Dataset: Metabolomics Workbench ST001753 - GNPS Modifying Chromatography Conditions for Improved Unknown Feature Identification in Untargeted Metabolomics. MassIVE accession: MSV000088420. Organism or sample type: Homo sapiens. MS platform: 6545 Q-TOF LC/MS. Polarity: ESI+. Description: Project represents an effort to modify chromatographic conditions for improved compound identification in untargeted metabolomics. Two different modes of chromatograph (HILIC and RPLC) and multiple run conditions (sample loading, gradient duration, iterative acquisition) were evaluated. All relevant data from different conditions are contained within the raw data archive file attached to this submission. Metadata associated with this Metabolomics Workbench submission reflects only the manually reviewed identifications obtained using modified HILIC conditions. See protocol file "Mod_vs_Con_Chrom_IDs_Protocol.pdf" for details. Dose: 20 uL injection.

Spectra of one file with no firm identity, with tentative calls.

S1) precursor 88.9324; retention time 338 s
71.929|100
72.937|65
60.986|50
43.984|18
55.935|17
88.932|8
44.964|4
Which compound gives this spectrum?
Likely inorganic or metal-containing ion. Estimated probability 0.80.

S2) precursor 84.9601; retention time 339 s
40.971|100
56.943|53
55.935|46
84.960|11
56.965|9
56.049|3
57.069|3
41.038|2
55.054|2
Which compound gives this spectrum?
Likely inorganic or metal-containing ion. Estimated probability 0.80.

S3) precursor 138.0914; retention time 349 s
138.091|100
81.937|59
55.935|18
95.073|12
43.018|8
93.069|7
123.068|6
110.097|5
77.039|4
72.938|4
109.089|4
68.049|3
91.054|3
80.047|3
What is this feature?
Best ion formula, uncertain: C8H12NO+. This spectrum alone may not be enough to confirm it.

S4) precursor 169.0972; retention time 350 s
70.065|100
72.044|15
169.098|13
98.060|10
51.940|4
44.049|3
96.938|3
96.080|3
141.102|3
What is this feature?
Tentatively Cyclo(-Ala-Pro), CC1N=C(O)C2CCCN2C1=O (C8H12N2O2, [M+H]+). Estimated probability 0.70.
Peak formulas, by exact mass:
169.098: precursor
98.060: C5H8NO+ (C3H5NO lost)
72.044: C3H6NO+ (C5H7NO lost)
70.065: C4H8N+ (C4H5NO2 lost)
Structure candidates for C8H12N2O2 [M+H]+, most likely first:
Cyclo(-Ala-Pro), CC1N=C(O)C2CCCN2C1=O 70%
something else 30%

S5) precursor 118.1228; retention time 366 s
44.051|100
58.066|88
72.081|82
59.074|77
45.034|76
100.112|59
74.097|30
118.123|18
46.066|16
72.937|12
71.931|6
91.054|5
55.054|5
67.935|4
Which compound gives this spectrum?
Best ion formula, uncertain: C6H16NO+. This spectrum alone may not be enough to confirm it. Estimated probability 0.84.
Peak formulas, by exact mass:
118.123: precursor
100.112: C6H14N+ (H2O lost)
74.097: C4H12N+ (C2H4O lost)
72.081: C4H10N+ (C2H6O lost)
55.054: C4H7+ (C2H9NO lost)
46.066: C2H8N+ (C4H8O lost)
45.034: C2H5O+ (C4H11N lost)

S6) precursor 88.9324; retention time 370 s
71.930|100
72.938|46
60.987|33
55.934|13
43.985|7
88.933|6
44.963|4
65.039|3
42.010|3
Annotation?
Likely inorganic or metal-containing ion. Estimated probability 0.80.

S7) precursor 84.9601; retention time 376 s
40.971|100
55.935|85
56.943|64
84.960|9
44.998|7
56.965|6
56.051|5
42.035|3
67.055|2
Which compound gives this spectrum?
Likely inorganic or metal-containing ion. Estimated probability 0.80.

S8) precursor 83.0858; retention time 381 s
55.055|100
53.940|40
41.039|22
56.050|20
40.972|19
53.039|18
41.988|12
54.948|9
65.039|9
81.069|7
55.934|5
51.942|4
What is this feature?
Best ion formula, uncertain: C6H11+. This spectrum alone may not be enough to confirm it. Estimated probability 0.80.
Peak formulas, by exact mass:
55.055: C4H7+ (C2H4 lost)
53.039: C4H5+ (C2H6 lost)
41.039: C3H5+ (C3H6 lost)
Structure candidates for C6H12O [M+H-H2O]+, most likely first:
3-Hexen-1-ol, CCC=CCCO 6%
1-hexen-3-ol, C=CC(O)CCC 4%
1-Methylcyclopentanol, CC1(O)CCCC1 3%
Cyclohexanol, OC1CCCCC1 3%
something else 84%

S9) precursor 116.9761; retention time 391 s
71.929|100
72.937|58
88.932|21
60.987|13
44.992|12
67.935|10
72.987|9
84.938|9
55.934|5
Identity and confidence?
Likely inorganic or metal-containing ion. Estimated probability 0.80.

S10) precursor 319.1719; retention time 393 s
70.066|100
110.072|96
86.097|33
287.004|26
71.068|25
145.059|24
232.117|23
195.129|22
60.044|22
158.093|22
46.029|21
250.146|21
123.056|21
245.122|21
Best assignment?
C11H23N6O5+; most likely C11H22N6O5 as [M+H]+. No structure assigned. A better scan would help confirm this. Estimated probability 0.86.
Peak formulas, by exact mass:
158.093: C6H12N3O2+
123.056: C6H7N2O+
110.072: C5H8N3+
86.097: C5H12N+
70.066: C4H8N+
60.044: C2H6NO+
46.029: CH4NO+
Structure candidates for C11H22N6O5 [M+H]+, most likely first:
Gly-Ser-Arg, NCC(=O)NC(CO)C(=O)NC(CCCN=C(N)N)C(=O)O 45%
something else 55%

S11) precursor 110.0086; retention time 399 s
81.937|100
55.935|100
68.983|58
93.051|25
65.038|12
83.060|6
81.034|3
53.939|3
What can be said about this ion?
Likely inorganic or metal-containing ion. Estimated probability 0.80.

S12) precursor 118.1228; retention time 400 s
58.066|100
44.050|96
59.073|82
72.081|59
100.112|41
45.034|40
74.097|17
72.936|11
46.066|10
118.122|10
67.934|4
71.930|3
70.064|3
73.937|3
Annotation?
Likely N,N-Diethylethanolamine, CCN(CC)CCO (C6H15NO, [M+H]+). Estimated probability 0.80.
Peak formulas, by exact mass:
118.122: precursor
100.112: C6H14N+ (H2O lost)
74.097: C4H12N+ (C2H4O lost)
72.081: C4H10N+ (C2H6O lost)
58.066: C3H8N+ (C3H8O lost)
46.066: C2H8N+ (C4H8O lost)
45.034: C2H5O+ (C4H11N lost)
44.050: C2H6N+ (C4H10O lost)
Structure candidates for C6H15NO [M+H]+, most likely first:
N,N-Diethylethanolamine, CCN(CC)CCO 80%
something else 20%

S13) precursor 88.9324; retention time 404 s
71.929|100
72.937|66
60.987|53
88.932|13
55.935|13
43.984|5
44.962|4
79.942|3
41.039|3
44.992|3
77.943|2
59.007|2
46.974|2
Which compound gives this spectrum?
Likely inorganic or metal-containing ion. Estimated probability 0.80.

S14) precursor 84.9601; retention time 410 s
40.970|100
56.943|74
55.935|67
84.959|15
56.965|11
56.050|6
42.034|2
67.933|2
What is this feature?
Likely inorganic or metal-containing ion. Estimated probability 0.80.

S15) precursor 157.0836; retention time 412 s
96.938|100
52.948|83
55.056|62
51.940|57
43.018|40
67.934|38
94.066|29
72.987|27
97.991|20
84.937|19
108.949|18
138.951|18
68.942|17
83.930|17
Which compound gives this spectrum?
Likely inorganic or metal-containing ion. A better scan would help confirm this. Estimated probability 0.78.

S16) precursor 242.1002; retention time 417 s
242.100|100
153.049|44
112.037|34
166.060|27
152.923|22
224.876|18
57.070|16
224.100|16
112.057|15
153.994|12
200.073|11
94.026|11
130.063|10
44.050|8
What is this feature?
Best ion formula, uncertain: C9H17NNaO5+.

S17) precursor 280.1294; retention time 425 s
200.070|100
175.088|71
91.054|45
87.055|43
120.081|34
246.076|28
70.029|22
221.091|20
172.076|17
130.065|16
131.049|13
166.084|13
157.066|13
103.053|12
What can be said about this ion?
[M+H]+ of C13H17N3O4; probably asparaginyl-phenylalanine, NC(=O)CC(N)C(=O)NC(Cc1ccccc1)C(=O)O or a near isomer. Estimated probability 0.87.
Peak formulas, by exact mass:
200.070: C12H10NO2+ (CH8N2O2 lost)
172.076: C11H10NO+
157.066: C11H9O+
131.049: C9H7O+
130.065: C9H8N+
120.081: C8H10N+
103.053: C8H7+
91.054: C7H7+
87.055: C3H7N2O+
70.029: C3H4NO+
Structure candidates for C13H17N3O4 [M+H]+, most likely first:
asparaginyl-phenylalanine, NC(=O)CC(N)C(=O)NC(Cc1ccccc1)C(=O)O 87%
something else 13%

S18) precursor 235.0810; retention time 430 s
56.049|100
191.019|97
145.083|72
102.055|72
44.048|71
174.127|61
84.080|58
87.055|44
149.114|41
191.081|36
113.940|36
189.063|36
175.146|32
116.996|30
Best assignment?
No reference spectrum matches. No formula scored well. Small ions: 102.055 C4H8NO2+, 87.055 C3H7N2O+, 56.049 C3H6N+.

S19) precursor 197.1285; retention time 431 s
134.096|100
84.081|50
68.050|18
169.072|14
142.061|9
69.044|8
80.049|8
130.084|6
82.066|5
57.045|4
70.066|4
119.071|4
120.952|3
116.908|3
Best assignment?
Tentatively alpha-Amino-1H-pyrrole-1-hexanoic acid, NC(CCCCn1cccc1)C(=O)O (C10H16N2O2, [M+H]+). Estimated probability 0.59.
Peak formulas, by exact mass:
134.096: C9H12N+ (CH5NO2 lost)
84.081: C5H10N+
82.066: C5H8N+
80.049: C5H6N+
70.066: C4H8N+
69.044: C3H5N2+
68.050: C4H6N+
57.045: C2H5N2+
Structure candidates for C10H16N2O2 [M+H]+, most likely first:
alpha-Amino-1H-pyrrole-1-hexanoic acid, NC(CCCCn1cccc1)C(=O)O 59%
Amyclenomycin, NC1C=CC(CCC(N)C(=O)O)C=C1 3%
something else 38%

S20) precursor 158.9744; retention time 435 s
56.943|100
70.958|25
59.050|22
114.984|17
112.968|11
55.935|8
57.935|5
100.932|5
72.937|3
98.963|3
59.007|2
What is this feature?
Likely inorganic or metal-containing ion. Estimated probability 0.80.

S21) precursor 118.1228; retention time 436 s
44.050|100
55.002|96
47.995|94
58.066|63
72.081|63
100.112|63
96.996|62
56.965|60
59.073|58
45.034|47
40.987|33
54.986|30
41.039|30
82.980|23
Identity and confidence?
Tentatively N,N-Diethylethanolamine, CCN(CC)CCO (C6H15NO, [M+H]+). Estimated probability 0.58.
Peak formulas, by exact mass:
100.112: C6H14N+ (H2O lost)
72.081: C4H10N+ (C2H6O lost)
58.066: C3H8N+ (C3H8O lost)
45.034: C2H5O+ (C4H11N lost)
44.050: C2H6N+ (C4H10O lost)
41.039: C3H5+ (C3H11NO lost)
Structure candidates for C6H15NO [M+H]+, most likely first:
N,N-Diethylethanolamine, CCN(CC)CCO 58%
[ethyl(propyl)amino]methanol, CCCN(CC)CO 5%
4-aminohexan-3-ol, CCC(N)C(O)CC 3%
something else 34%

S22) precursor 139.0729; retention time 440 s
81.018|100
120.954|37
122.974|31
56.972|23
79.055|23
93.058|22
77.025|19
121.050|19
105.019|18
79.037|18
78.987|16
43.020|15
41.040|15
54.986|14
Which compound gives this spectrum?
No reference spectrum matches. No formula scored well.

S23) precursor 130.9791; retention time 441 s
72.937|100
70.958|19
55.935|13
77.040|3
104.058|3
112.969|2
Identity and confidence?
Likely inorganic or metal-containing ion. Estimated probability 0.80.

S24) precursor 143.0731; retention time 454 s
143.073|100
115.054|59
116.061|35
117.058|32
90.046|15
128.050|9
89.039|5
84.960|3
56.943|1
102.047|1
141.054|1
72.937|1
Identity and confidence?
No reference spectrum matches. No formula scored well. Losses from the precursor: HCN to 116.061. Small ions: 115.054 C9H7+, 89.039 C7H5+.

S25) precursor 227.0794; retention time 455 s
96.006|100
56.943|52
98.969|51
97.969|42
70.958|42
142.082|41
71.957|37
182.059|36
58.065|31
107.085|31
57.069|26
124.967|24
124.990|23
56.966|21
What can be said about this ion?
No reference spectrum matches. No formula scored well. Losses from the precursor: CH3NO to 182.059. Small ions: 107.085 C8H11+, 58.065 C3H8N+.

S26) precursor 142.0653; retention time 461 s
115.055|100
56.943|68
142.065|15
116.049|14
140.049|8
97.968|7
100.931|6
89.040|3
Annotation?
Best ion formula, uncertain: C10H8N+. This spectrum alone may not be enough to confirm it. Estimated probability 0.79.
Peak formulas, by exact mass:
142.065: precursor
116.049: C8H6N+ (C2H2 lost)
115.055: C9H7+ (HCN lost)
Structure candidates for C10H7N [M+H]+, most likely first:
3H-indene-5-carbonitrile, N#Cc1ccc2c(c1)CC=C2 11%
3H-indene-4-carbonitrile, N#Cc1cccc2c1CC=C2 5%
something else 84%

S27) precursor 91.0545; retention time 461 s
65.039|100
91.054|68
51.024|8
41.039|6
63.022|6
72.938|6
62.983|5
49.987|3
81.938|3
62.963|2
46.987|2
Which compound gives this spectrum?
Best ion formula, uncertain: C7H7+. This spectrum alone may not be enough to confirm it. Estimated probability 0.82.
Peak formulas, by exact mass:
91.054: precursor
65.039: C5H5+ (C2H2 lost)
63.022: C5H3+ (C2H4 lost)
41.039: C3H5+ (C4H2 lost)

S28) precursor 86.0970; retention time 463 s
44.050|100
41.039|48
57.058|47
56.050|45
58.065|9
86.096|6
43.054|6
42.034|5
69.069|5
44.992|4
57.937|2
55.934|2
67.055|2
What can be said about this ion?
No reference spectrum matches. No formula scored well. Losses from the precursor: C3H6 to 44.050, C2H7N to 41.039. Small ions: 58.065 C3H8N+, 56.050 C3H6N+, 43.054 C3H7+, 41.039 C3H5+.

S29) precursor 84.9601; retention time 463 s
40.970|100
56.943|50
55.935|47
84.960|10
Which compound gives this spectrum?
Likely inorganic or metal-containing ion. Estimated probability 0.80.
